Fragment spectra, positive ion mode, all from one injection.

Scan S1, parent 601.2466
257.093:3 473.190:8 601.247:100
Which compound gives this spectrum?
C26H42NaO14+; most likely C26H42O14 as [M+Na]+. No structure assigned. Class: Carboxylic acids and derivatives. Another ion of the same compound would help confirm this. It comes off at 5.6 min.
Peak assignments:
m/z 601.247 C26H42NaO14+ (precursor)
m/z 473.190 C18H33O14+ loss of C8H9Na

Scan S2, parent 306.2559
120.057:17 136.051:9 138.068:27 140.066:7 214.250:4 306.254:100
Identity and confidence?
[M]+ of C17H37ClNO; probably (3-chloro-2-hydroxypropyl)-dodecyl-dimethylazanium, CCCCCCCCCCCC[N+](C)(C)CC(O)CCl or a near isomer. Class: Organonitrogen compounds. It comes off at 7.1 min.
Candidates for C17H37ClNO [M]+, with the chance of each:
(3-chloro-2-hydroxypropyl)-dodecyl-dimethylazanium, CCCCCCCCCCCC[N+](C)(C)CC(O)CCl 0.75
other 0.25
Peak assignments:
m/z 306.254 C17H37ClNO+ (precursor)
m/z 138.068 C5H13ClNO+ loss of C12H24
m/z 136.051 C5H11ClNO+ loss of C12H26
m/z 120.057 C5H11ClN+ loss of C12H26O

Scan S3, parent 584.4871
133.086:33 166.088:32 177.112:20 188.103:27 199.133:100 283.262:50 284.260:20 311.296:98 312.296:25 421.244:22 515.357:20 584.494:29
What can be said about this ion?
Tentative formulas, best first: C34H66NO6+ (79% of fragment height). Assuming C34H66NO6+: assigned ions: 311.296 C20H39O2+, 284.260 C17H34NO2+, 283.262 C18H35O2+, 199.133 C11H19O3+, 166.088 C9H12NO2+. It comes off at 10.1 min.

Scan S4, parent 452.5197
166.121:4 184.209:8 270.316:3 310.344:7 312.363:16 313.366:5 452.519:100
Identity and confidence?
[M]+ of C31H66N; a weak lead is tris-decyl(methyl)azanium, CCCCCCCCCC[N+](C)(CCCCCCCCCC)CCCCCCCCCC or something close to it. Class: Organonitrogen compounds. It comes off at 11.2 min.
Candidates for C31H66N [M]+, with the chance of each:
tris-decyl(methyl)azanium, CCCCCCCCCC[N+](C)(CCCCCCCCCC)CCCCCCCCCC 0.58
decyl-dimethyl-nonadecylazanium, CCCCCCCCCCCCCCCCCCC[N+](C)(C)CCCCCCCCCC 0.09
other 0.33
Peak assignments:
m/z 452.519 C31H66N+ (precursor)
m/z 312.363 C21H46N+ loss of C10H20
m/z 310.344 C21H44N+ loss of C10H22
m/z 270.316 C18H40N+ loss of C13H26

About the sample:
Source given for the study: Homo sapiens
MS platform: maXis
Run details: health: asthma; material: child mattress dust
Data set: Mattress Dust
Keywords: asthma
